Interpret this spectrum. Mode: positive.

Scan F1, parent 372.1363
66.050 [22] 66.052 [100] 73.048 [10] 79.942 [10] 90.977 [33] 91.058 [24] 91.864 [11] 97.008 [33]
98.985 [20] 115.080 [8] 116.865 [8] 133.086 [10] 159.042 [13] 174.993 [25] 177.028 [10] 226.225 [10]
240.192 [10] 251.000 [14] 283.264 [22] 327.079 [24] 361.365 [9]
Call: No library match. No confident formula. Low-mass fragments fit 133.086 C6H13O3+. The spectrum may be mixed. RT 198 s. Energy setting: 27.5.

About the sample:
Species: Homo sapiens
Mass spectrometer: Thermo Q Exactive Orbitrap
Time: day 6
Method: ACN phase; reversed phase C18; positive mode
Material: Adipocyte spheroids
Extract: ACN phase
Treatment: adipogenic differentiation cocktail
Strain: TERT-hWA
Project: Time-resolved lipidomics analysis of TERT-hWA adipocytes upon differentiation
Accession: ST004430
